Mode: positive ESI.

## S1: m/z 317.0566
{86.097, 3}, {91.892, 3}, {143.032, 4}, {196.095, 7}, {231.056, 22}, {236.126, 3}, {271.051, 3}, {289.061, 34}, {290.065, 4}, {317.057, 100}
Neutral losses: CO to 289.061, C3H2O3 to 231.056. By mass alone: 86.097 C5H12N+. Tentative formulas, best first: C13H14N2NaO4S+ (53% of fragment height). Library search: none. Retention 1.0 min.

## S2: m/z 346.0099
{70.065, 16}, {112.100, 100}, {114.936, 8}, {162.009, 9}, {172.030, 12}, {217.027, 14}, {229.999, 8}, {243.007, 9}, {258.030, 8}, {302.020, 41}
Neutral losses: CO2 to 302.020. By mass alone: 70.065 C4H8N+. Possible markers: 70.065 (proline immonium). No formula scored well. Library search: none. Retention 0.9 min.

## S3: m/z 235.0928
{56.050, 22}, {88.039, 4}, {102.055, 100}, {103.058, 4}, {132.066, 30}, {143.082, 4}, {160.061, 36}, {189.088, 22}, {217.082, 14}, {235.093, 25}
Likely Ethylenediaminetriacetic acid, O=C(O)CNCCN(CC(=O)O)CC(=O)O (C8H14N2O6, [M+H]+). Likely class: Carboxylic acids and derivatives. (p = 0.71). Retention 1.1 min.
Chance of each structure for C8H14N2O6 [M+H]+: Ethylenediaminetriacetic acid, O=C(O)CNCCN(CC(=O)O)CC(=O)O (71%); none of these (29%)
Peak formulas, by exact mass: 56.050 C3H6N+ (loss of C5H9NO6); 88.039 C3H6NO2+ (loss of C5H9NO4); 102.055 C4H8NO2+ (loss of C4H7NO4); 132.066 C5H10NO3+ (loss of C3H5NO3); 160.061 C6H10NO4+ (loss of C2H5NO2); 189.088 C7H13N2O4+ (loss of CH2O2); 217.082 C8H13N2O5+ (loss of H2O); 235.093 C8H15N2O6+ (precursor)

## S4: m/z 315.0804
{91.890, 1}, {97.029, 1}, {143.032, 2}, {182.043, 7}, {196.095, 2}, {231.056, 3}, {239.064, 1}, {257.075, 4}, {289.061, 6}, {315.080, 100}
Likely EDTA, O=C(O)CN(CCN(CC(=O)O)CC(=O)O)CC(=O)O (C10H16N2O8, [M+Na]+). Likely class: Carboxylic acids and derivatives. (p = 0.71). Retention 1.0 min.
Chance of each structure for C10H16N2O8 [M+Na]+: EDTA, O=C(O)CN(CCN(CC(=O)O)CC(=O)O)CC(=O)O (71%); O=CC(O)N(CCN(CC(=O)O)CC(=O)O)CC(=O)O (9%); C=COON(CCN(CC(=O)O)CC(=O)O)OOC=C (4%); C=C(OO)N(CCN(CC(=O)O)CC(=O)O)C(=C)OO (3%); O=COCN(CCN(CC(=O)O)CC(=O)O)CC(=O)O (3%); none of these (10%)
Peak formulas, by exact mass: 97.029 C5H5O2+; 143.032 C4H8NaO4+ (loss of C6H8N2O4); 182.043 C6H9NNaO4+ (loss of C4H7NO4); 196.095 C8H15NNaO3+ (loss of C2HNO5); 239.064 C8H12N2NaO5+ (loss of C2H4O3); 257.075 C8H14N2NaO6+ (loss of C2H2O2); 315.080 C10H16N2NaO8+ (precursor)

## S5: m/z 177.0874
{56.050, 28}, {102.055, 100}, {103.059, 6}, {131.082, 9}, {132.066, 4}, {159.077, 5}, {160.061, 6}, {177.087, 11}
Likely Ethylenediaminediacetic acid, O=C(O)CNCCNCC(=O)O (C6H12N2O4, [M+H]+). Likely class: Carboxylic acids and derivatives. (p = 0.72). Retention 1.2 min.
Chance of each structure for C6H12N2O4 [M+H]+: Ethylenediaminediacetic acid, O=C(O)CNCCNCC(=O)O (72%); 2-[2-aminoethyl(carboxymethyl)amino]acetic acid, NCCN(CC(=O)O)CC(=O)O (11%); none of these (17%)
Peak formulas, by exact mass: 56.050 C3H6N+ (loss of C3H7NO4); 102.055 C4H8NO2+ (loss of C2H5NO2); 131.082 C5H11N2O2+ (loss of CH2O2); 159.077 C6H11N2O3+ (loss of H2O); 160.061 C6H10NO4+ (loss of NH3); 177.087 C6H13N2O4+ (precursor)

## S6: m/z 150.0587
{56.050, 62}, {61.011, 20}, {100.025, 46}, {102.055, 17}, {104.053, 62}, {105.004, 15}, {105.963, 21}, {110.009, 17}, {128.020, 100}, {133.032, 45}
The ion is C5H12NO2S+. Some main peaks are unassigned, so the spectrum may be mixed. Retention 0.9 min.

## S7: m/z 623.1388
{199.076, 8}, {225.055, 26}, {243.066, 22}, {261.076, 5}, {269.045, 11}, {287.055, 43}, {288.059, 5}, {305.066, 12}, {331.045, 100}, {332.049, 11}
Tentative formulas, best first: C31H27O14+ (86% of fragment height); C29H28NaO14+ (89% of fragment height). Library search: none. Retention 1.3 min.

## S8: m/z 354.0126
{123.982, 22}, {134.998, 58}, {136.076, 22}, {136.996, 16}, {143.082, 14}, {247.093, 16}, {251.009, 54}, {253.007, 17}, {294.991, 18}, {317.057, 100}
Probably not a sample metabolite as such: iron adduct ion, FeC10H15N2O7Na+. (p = 0.53). Retention 1.1 min.

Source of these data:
Species: Rattus norvegicus
Mass spectrometer: Q Exactive
Sex: female
Study: Nicotine Feeding Response Metabolomics
Repository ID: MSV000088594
